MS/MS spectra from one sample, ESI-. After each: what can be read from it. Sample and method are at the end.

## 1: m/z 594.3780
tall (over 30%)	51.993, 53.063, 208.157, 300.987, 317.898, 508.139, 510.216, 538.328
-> Tentative composition C29H57NO9P-. This scan alone may not settle the call. Some main peaks are unassigned, so the spectrum may be mixed. Eluted at 1.3 min. CE 35.

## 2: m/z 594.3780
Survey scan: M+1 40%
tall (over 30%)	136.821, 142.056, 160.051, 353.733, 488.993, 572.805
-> Tentative composition C29H57NO9P-. This scan alone may not settle the call. Some main peaks are unassigned, so the spectrum may be mixed. Eluted at 1.4 min. CE 35.

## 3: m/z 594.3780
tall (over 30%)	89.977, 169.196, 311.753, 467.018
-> Tentative composition C29H57NO9P-. This scan alone may not settle the call. Some main peaks are unassigned, so the spectrum may be mixed. Eluted at 1.6 min. CE 35.

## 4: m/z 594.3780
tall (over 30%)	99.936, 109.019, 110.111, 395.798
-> Tentative composition C29H57NO9P-. This scan alone may not settle the call. Some main peaks are unassigned, so the spectrum may be mixed. The spectrum may be mixed. Eluted at 1.9 min. CE 35.

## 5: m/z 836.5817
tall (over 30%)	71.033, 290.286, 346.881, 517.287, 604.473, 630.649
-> A weak lead: PC O-38:6, C46H82NO7P, [M+HCOO]-. Some main peaks are unassigned, so the spectrum may be mixed. Eluted at 5.3 min. CE 45.

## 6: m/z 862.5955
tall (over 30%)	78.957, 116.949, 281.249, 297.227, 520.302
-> Tentative composition C49H85NO9P-. Some main peaks are unassigned, so the spectrum may be mixed. The spectrum may be mixed. Eluted at 6.7 min. CE 45.

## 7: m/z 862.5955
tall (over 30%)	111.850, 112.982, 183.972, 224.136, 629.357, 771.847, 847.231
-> Tentative composition C49H85NO9P-. This ion alone may not settle the call. Some main peaks are unassigned, so the spectrum may be mixed. The spectrum may be mixed. Eluted at 6.8 min. CE 45.

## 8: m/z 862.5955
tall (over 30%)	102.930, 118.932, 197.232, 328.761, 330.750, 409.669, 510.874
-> Tentative composition C49H85NO9P-. This ion alone may not settle the call. Some main peaks are unassigned, so the spectrum may be mixed. The spectrum may be mixed. Eluted at 7.1 min. CE 45.

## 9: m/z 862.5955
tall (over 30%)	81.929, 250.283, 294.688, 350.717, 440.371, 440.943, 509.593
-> Tentative composition C49H85NO9P-. Some main peaks are unassigned, so the spectrum may be mixed. Eluted at 7.2 min. CE 45.

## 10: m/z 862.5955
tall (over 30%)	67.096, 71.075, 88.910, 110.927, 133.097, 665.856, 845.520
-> Tentative composition C49H85NO9P-. This scan alone may not settle the call. Some main peaks are unassigned, so the spectrum may be mixed. The spectrum may be mixed. Eluted at 7.4 min. CE 45.

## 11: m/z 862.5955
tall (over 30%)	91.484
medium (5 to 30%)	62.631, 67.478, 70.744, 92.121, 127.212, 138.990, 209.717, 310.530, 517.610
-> Tentative composition C49H85NO9P-. Some main peaks are unassigned, so the spectrum may be mixed. Eluted at 7.5 min. CE 45.

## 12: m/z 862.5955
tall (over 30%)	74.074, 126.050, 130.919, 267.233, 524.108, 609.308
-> Tentative composition C49H85NO9P-. Some main peaks are unassigned, so the spectrum may be mixed. Eluted at 7.6 min. CE 45.

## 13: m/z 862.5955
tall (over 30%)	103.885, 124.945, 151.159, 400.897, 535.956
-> Tentative composition C49H85NO9P-. Some main peaks are unassigned, so the spectrum may be mixed. The spectrum may be mixed. Eluted at 7.9 min. CE 45.

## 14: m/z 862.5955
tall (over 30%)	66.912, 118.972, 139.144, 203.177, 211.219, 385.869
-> Tentative composition C49H85NO9P-. Some main peaks are unassigned, so the spectrum may be mixed. Eluted at 8.0 min. CE 45.

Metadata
Organism: Homo sapiens
Instrument: Thermo LTQ XL
Study design: Lipidomic profiling of lung tissue from non-small cell lung cancer patients (adenocarcinoma and squamous cell carcinoma) to find discriminant lipids. Tumor tissue was compared with paired adjacent and distant normal tissue, with discovery and validation sets.
Material: lung tissue
This injection: chromatography: Reversed phase; ACQUITY UPLC BEH C18 (50 x 2.1mm,1.7um)
Title: Tissue Lipidomic Profiling for Detection of Non-Small Cell Lung Cancer
